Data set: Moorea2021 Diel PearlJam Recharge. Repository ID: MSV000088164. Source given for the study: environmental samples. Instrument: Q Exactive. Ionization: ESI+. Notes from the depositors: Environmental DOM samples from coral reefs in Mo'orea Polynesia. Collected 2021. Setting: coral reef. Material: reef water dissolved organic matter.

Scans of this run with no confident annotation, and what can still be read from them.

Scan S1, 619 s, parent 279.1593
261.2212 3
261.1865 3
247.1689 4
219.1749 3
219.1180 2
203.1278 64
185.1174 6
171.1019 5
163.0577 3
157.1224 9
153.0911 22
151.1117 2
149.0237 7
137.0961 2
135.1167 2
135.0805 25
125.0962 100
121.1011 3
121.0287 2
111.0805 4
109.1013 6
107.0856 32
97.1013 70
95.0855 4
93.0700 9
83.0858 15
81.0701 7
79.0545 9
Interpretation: Tentatively 1-O-methyl 9-O-phenyl nonanedioate, COC(=O)CCCCCCCC(=O)Oc1ccccc1 or a related isomer (C16H22O4, [M+H]+). (p = 0.51).
Ranked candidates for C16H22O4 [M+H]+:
- 1-O-methyl 9-O-phenyl nonanedioate, COC(=O)CCCCCCCC(=O)Oc1ccccc1, p=0.30
- not listed, p=0.70
Peak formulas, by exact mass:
- m/z 79.0545 C6H7+
- m/z 81.0701 C6H9+
- m/z 83.0858 C6H11+
- m/z 93.0700 C7H9+
- m/z 97.1013 C7H13+
- m/z 107.0856 C8H11+
- m/z 109.1013 C8H13+
- m/z 125.0962 C8H13O+
- m/z 135.0805 C9H11O+
- m/z 149.0237 C8H5O3+
- m/z 153.0911 C9H13O2+
- m/z 157.1224 C9H17O2+
- m/z 171.1019 C9H15O3+
- m/z 185.1174 C10H17O3+ loss of C6H6O
- m/z 203.1278 C10H19O4+ loss of C6H4

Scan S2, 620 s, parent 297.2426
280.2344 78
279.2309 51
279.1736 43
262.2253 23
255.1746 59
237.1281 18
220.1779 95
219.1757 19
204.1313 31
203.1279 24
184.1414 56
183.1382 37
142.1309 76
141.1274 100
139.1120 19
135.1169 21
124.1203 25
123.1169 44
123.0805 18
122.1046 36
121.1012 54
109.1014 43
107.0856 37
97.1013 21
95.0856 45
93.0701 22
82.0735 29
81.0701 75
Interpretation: C18H33O3+; most likely C18H32O3 as [M+H]+. No structure assigned.

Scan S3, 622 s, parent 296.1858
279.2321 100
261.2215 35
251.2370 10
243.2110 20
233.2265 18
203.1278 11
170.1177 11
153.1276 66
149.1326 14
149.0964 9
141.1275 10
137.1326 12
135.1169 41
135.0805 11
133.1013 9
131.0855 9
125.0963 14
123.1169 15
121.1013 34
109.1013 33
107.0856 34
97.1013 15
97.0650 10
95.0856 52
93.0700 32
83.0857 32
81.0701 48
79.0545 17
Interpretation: The ion is C16H26NO4+. (p = 0.98).
Ranked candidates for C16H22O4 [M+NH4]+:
- 10-oxo-10-phenoxydecanoic acid, O=C(O)CCCCCCCCC(=O)Oc1ccccc1, p=0.27
- bis(prop-1-ynyl) decanedioate, CC#COC(=O)CCCCCCCCC(=O)OC#CC, p=0.06
- not listed, p=0.67
Peak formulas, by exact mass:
- m/z 79.0545 C6H7+
- m/z 81.0701 C6H9+
- m/z 83.0857 C6H11+
- m/z 93.0700 C7H9+
- m/z 95.0856 C7H11+
- m/z 97.0650 C6H9O+
- m/z 97.1013 C7H13+
- m/z 107.0856 C8H11+
- m/z 109.1013 C8H13+
- m/z 121.1013 C9H13+
- m/z 123.1169 C9H15+
- m/z 125.0963 C8H13O+
- m/z 131.0855 C10H11+
- m/z 133.1013 C10H13+
- m/z 135.0805 C9H11O+
- m/z 135.1169 C10H15+
- m/z 137.1326 C10H17+
- m/z 141.1275 C9H17O+
- m/z 149.0964 C10H13O+
- m/z 149.1326 C11H17+
- m/z 153.1276 C10H17O+
- m/z 170.1177 C9H16NO2+
- m/z 203.1278 C10H19O4+ loss of C6H7N

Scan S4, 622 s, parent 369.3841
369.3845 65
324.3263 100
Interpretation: Likely Stearamidopropyl dimethylamine, CCCCCCCCCCCCCCCCCC(=O)NCCCN(C)C or a close isomer (C23H48N2O, [M+H]+). (p = 0.81).
Ranked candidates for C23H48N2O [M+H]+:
- Stearamidopropyl dimethylamine, CCCCCCCCCCCCCCCCCC(=O)NCCCN(C)C, p=0.81
- not listed, p=0.19
Peak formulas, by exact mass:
- m/z 324.3263 C21H42NO+ loss of C2H7N
- m/z 369.3845 C23H49N2O+ precursor

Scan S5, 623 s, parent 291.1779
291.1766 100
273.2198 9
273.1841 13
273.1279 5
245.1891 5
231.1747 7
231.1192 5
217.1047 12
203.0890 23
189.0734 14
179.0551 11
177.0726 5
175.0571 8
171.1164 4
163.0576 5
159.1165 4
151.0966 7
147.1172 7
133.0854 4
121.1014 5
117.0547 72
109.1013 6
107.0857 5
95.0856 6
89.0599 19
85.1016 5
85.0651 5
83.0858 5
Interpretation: Best ion formula, uncertain: C18H27OS+. A better scan would help confirm this.

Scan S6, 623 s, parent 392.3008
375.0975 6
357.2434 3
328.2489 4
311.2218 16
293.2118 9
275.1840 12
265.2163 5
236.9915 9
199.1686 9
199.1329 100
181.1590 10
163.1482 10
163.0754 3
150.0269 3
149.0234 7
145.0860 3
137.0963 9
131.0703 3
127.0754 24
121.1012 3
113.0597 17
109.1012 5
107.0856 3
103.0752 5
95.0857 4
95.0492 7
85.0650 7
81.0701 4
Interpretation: Best ion formula, uncertain: C20H42NO6+. (p = 0.85).
Peak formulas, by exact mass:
- m/z 81.0701 C6H9+
- m/z 85.0650 C5H9O+
- m/z 95.0492 C6H7O+
- m/z 95.0857 C7H11+
- m/z 103.0752 C5H11O2+
- m/z 109.1012 C8H13+
- m/z 113.0597 C6H9O2+
- m/z 127.0754 C7H11O2+
- m/z 137.0963 C9H13O+
- m/z 163.1482 C12H19+
- m/z 181.1590 C12H21O+
- m/z 199.1329 C11H19O3+
- m/z 199.1686 C12H23O2+
- m/z 265.2163 C17H29O2+
- m/z 293.2118 C18H29O3+ loss of C2H13NO3
- m/z 311.2218 C18H31O4+ loss of C2H11NO2
- m/z 328.2489 C18H34NO4+ loss of C2H8O2

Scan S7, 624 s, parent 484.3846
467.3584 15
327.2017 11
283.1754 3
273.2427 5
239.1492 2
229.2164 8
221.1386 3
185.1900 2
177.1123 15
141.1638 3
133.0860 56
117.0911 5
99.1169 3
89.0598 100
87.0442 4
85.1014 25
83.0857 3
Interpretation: Tentatively CCCCCCCCCCOCCOCCOCCOCCOCCOCCOCCO or a related isomer (C24H50O8, [M+NH4]+). (p = 0.66).
Ranked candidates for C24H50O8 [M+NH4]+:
- CCCCCCCCCCOCCOCCOCCOCCOCCOCCOCCO, p=0.66
- not listed, p=0.34
Peak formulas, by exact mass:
- m/z 85.1014 C6H13+
- m/z 89.0598 C4H9O2+
- m/z 117.0911 C6H13O2+
- m/z 133.0860 C6H13O3+
- m/z 177.1123 C8H17O4+
- m/z 229.2164 C14H29O2+
- m/z 327.2017 C14H31O8+
- m/z 467.3584 C24H51O8+ loss of NH3

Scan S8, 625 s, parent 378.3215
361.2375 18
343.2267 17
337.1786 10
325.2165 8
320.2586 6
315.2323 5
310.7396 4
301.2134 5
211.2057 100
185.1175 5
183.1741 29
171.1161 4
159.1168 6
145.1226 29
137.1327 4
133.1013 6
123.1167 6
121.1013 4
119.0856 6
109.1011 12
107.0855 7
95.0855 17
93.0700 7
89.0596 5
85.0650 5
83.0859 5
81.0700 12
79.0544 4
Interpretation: Best ion formula, uncertain: C20H44NO5+. A better scan would help confirm this. Much of the strong signal is not assigned to this ion.

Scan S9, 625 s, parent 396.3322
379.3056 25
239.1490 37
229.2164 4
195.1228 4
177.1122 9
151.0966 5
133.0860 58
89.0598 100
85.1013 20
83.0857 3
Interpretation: Tentatively 2-[2-[2-[2-(2-decoxyethoxy)ethoxy]ethoxy]ethoxy]ethanol, CCCCCCCCCCOCCOCCOCCOCCOCCO or a related isomer (C20H42O6, [M+NH4]+). Class: Organooxygen compounds. (p = 0.51).
Ranked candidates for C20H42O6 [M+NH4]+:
- 2-[2-[2-[2-(2-decoxyethoxy)ethoxy]ethoxy]ethoxy]ethanol, CCCCCCCCCCOCCOCCOCCOCCOCCO, p=0.51
- CCCCC(C)CCCCOCCOCCOCCOCCOCCO, p=0.06
- CCCCCCC(C)CCOCCOCCOCCOCCOCCO, p=0.05
- CC(C)CCCCCCCOCCOCCOCCOCCOCCO, p=0.04
- CCCCCC(C)CCCOCCOCCOCCOCCOCCO, p=0.04
- not listed, p=0.30
Peak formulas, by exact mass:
- m/z 85.1013 C6H13+
- m/z 89.0598 C4H9O2+
- m/z 133.0860 C6H13O3+
- m/z 151.0966 C6H15O4+
- m/z 177.1122 C8H17O4+
- m/z 239.1490 C10H23O6+
- m/z 379.3056 C20H43O6+ loss of NH3

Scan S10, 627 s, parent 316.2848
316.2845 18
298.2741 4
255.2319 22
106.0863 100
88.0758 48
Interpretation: Tentatively N,N-bis(2-hydroxyethyl)tetradecanamide, CCCCCCCCCCCCCC(=O)N(CCO)CCO or a related isomer (C18H37NO3, [M+H]+). (p = 0.55).
Ranked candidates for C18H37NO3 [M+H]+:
- N,N-bis(2-hydroxyethyl)tetradecanamide, CCCCCCCCCCCCCC(=O)N(CCO)CCO, p=0.55
- not listed, p=0.45
Peak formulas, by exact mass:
- m/z 88.0758 C4H10NO+
- m/z 106.0863 C4H12NO2+
- m/z 255.2319 C16H31O2+ loss of C2H7NO
- m/z 316.2845 C18H38NO3+ precursor

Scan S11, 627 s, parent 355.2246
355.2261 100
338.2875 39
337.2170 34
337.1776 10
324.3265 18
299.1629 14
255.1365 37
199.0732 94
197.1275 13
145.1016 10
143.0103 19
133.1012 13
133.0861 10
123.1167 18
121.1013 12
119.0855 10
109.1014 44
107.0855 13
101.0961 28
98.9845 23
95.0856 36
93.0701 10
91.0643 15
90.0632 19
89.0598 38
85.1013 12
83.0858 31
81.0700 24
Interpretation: Best ion formula, uncertain: C21H32NaO3+. A better scan would help confirm this. (p = 0.80).
Peak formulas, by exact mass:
- m/z 81.0700 C6H9+
- m/z 83.0858 C6H11+
- m/z 85.1013 C6H13+
- m/z 93.0701 C7H9+
- m/z 95.0856 C7H11+
- m/z 101.0961 C6H13O+
- m/z 107.0855 C8H11+
- m/z 109.1014 C8H13+
- m/z 119.0855 C9H11+
- m/z 121.1013 C9H13+
- m/z 123.1167 C9H15+
- m/z 133.1012 C10H13+
- m/z 143.0103 C7H4NaO2+
- m/z 145.1016 C11H13+
- m/z 199.0732 C11H12NaO2+
- m/z 255.1365 C15H20NaO2+
- m/z 299.1629 C17H24NaO3+ loss of C4H8
- m/z 355.2261 C21H32NaO3+ precursor

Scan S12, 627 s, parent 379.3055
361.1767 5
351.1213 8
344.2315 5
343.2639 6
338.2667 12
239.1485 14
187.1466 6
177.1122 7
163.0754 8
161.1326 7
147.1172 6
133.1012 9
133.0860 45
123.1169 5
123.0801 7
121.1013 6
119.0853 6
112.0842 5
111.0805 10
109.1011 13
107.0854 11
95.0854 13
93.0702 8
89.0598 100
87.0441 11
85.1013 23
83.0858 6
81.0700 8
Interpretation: Tentatively 2-[2-[2-[2-(2-decoxyethoxy)ethoxy]ethoxy]ethoxy]ethanol, CCCCCCCCCCOCCOCCOCCOCCOCCO or a related isomer (C20H42O6, [M+H]+). (p = 0.58).
Ranked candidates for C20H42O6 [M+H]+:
- 2-[2-[2-[2-(2-decoxyethoxy)ethoxy]ethoxy]ethoxy]ethanol, CCCCCCCCCCOCCOCCOCCOCCOCCO, p=0.58
- CCCCCCC(C)CCOCCOCCOCCOCCOCCO, p=0.06
- not listed, p=0.36
Peak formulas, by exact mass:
- m/z 81.0700 C6H9+
- m/z 83.0858 C6H11+
- m/z 85.1013 C6H13+
- m/z 87.0441 C4H7O2+
- m/z 89.0598 C4H9O2+
- m/z 93.0702 C7H9+
- m/z 95.0854 C7H11+
- m/z 107.0854 C8H11+
- m/z 109.1011 C8H13+
- m/z 111.0805 C7H11O+
- m/z 119.0853 C9H11+
- m/z 121.1013 C9H13+
- m/z 123.0801 C8H11O+
- m/z 123.1169 C9H15+
- m/z 133.0860 C6H13O3+
- m/z 133.1012 C10H13+
- m/z 147.1172 C11H15+
- m/z 161.1326 C12H17+
- m/z 177.1122 C8H17O4+
- m/z 239.1485 C10H23O6+

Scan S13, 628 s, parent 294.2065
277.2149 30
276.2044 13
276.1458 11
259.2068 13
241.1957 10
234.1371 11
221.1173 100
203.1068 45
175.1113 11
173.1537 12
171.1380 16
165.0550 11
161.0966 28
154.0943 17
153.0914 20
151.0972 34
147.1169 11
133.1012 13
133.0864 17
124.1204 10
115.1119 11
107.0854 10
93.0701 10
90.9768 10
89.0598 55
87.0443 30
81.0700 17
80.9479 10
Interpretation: C17H28NO3+; most likely C17H24O3 as [M+NH4]+. No structure assigned. (p = 0.85).
Peak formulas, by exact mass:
- m/z 81.0700 C6H9+
- m/z 87.0443 C4H7O2+
- m/z 93.0701 C7H9+
- m/z 107.0854 C8H11+
- m/z 115.1119 C7H15O+
- m/z 133.1012 C10H13+
- m/z 147.1169 C11H15+
- m/z 153.0914 C9H13O2+
- m/z 161.0966 C11H13O+
- m/z 165.0550 C9H9O3+
- m/z 171.1380 C10H19O2+
- m/z 173.1537 C10H21O2+
- m/z 175.1113 C12H15O+
- m/z 221.1173 C13H17O3+ loss of C4H11N

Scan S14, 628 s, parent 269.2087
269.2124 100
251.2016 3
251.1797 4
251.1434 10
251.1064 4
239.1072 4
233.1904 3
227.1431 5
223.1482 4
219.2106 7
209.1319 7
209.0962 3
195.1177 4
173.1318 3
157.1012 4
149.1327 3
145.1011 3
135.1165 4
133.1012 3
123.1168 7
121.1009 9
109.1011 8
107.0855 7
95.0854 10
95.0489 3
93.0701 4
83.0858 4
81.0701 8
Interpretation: Unassigned.

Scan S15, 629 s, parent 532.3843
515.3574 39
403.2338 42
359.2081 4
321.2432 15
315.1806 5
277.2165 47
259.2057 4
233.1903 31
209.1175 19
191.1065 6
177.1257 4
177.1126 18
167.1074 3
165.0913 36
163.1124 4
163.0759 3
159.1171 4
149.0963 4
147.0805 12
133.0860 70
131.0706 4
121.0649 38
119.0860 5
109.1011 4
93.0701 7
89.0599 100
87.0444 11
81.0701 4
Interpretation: Likely CC(C)(C)CC(C)(C)c1ccc(OCCOCCOCCOCCOCCOCCOCCO)cc1 (C28H50O8, [M+NH4]+). Class: Benzene and substituted derivatives. (p = 0.77).
Ranked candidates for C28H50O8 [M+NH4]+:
- CC(C)(C)CC(C)(C)c1ccc(OCCOCCOCCOCCOCCOCCOCCO)cc1, p=0.77
- not listed, p=0.23
Peak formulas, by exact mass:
- m/z 87.0444 C4H7O2+
- m/z 93.0701 C7H9+
- m/z 109.1011 C8H13+
- m/z 119.0860 C9H11+
- m/z 121.0649 C8H9O+
- m/z 147.0805 C10H11O+
- m/z 163.1124 C11H15O+
- m/z 165.0913 C10H13O2+
- m/z 191.1065 C12H15O2+
- m/z 209.1175 C12H17O3+
- m/z 233.1903 C16H25O+
- m/z 277.2165 C18H29O2+
- m/z 315.1806 C16H27O6+
- m/z 403.2338 C20H35O8+
- m/z 515.3574 C28H51O8+ loss of NH3

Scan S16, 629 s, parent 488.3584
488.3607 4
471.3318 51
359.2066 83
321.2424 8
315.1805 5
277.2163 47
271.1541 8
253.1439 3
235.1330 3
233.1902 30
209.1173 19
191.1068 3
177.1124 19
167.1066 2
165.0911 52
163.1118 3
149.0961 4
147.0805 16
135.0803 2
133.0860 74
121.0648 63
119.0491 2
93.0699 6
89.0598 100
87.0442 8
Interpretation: Likely CC(C)(C)CC(C)(C)c1ccc(OCCOCCOCCOCCOCCOCCO)cc1 (C26H46O7, [M+NH4]+). Class: Benzene and substituted derivatives. (p = 0.78).
Ranked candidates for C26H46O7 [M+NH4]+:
- CC(C)(C)CC(C)(C)c1ccc(OCCOCCOCCOCCOCCOCCO)cc1, p=0.78
- not listed, p=0.22
Peak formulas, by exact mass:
- m/z 87.0442 C4H7O2+
- m/z 93.0699 C7H9+
- m/z 121.0648 C8H9O+
- m/z 147.0805 C10H11O+
- m/z 149.0961 C10H13O+
- m/z 165.0911 C10H13O2+
- m/z 209.1173 C12H17O3+
- m/z 233.1902 C16H25O+
- m/z 271.1541 C14H23O5+
- m/z 315.1805 C16H27O6+
- m/z 359.2066 C18H31O7+
- m/z 471.3318 C26H47O7+ loss of NH3
- m/z 488.3607 C26H50NO7+ precursor

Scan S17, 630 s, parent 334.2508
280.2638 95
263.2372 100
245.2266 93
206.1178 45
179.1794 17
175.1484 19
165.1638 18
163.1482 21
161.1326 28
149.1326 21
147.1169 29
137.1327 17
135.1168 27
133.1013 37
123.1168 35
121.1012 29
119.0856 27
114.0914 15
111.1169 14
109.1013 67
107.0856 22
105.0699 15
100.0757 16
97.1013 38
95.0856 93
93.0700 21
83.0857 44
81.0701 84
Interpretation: Small ions: 165.1638 C12H21+, 163.1482 C12H19+, 161.1326 C12H17+, 149.1326 C11H17+, 147.1169 C11H15+, 137.1327 C10H17+, 135.1168 C10H15+, 133.1013 C10H13+, 123.1168 C9H15+, 121.1012 C9H13+, 119.0856 C9H11+, 114.0914 C6H12NO+, 111.1169 C8H15+, 109.1013 C8H13+, 107.0856 C8H11+, 105.0699 C8H9+, 100.0757 C5H10NO+, 97.1013 C7H13+, 95.0856 C7H11+, 93.0700 C7H9+, 83.0857 C6H11+, 81.0701 C6H9+.

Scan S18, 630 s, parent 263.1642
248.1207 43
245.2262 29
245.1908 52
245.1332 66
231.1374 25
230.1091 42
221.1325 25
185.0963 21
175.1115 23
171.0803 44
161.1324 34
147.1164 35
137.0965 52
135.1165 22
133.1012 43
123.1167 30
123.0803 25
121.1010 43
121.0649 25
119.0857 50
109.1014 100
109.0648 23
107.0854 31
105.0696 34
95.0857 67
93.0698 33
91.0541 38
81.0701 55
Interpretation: C16H23O3+; most likely C16H22O3 as [M+H]+. No structure assigned. (p = 0.85).
Peak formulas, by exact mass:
- m/z 81.0701 C6H9+
- m/z 91.0541 C7H7+
- m/z 93.0698 C7H9+
- m/z 95.0857 C7H11+
- m/z 105.0696 C8H9+
- m/z 107.0854 C8H11+
- m/z 109.0648 C7H9O+
- m/z 109.1014 C8H13+
- m/z 119.0857 C9H11+
- m/z 121.0649 C8H9O+
- m/z 121.1010 C9H13+
- m/z 123.0803 C8H11O+
- m/z 123.1167 C9H15+
- m/z 133.1012 C10H13+
- m/z 135.1165 C10H15+
- m/z 137.0965 C9H13O+
- m/z 147.1164 C11H15+
- m/z 161.1324 C12H17+
- m/z 175.1115 C12H15O+ loss of C4H8O2
- m/z 185.0963 C13H13O+ loss of C3H10O2
- m/z 231.1374 C15H19O2+ loss of CH4O

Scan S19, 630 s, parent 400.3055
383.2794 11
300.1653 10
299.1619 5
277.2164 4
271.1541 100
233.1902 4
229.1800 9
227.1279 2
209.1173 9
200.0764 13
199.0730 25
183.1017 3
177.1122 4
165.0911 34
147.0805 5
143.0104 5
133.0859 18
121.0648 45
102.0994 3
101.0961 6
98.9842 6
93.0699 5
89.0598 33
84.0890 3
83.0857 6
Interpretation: Tentatively Triton X-45(n=4), CC(C)(C)CC(C)(C)c1ccc(OCCOCCOCCOCCO)cc1 or a related isomer (C22H38O5, [M+NH4]+). (p = 0.51).
Ranked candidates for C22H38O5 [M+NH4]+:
- Triton X-45(n=4), CC(C)(C)CC(C)(C)c1ccc(OCCOCCOCCOCCO)cc1, p=0.35
- not listed, p=0.65
Peak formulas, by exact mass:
- m/z 83.0857 C6H11+
- m/z 93.0699 C7H9+
- m/z 101.0961 C6H13O+
- m/z 121.0648 C8H9O+
- m/z 147.0805 C10H11O+
- m/z 165.0911 C10H13O2+
- m/z 209.1173 C12H17O3+
- m/z 229.1800 C13H25O3+
- m/z 271.1541 C14H23O5+
- m/z 383.2794 C22H39O5+ loss of NH3
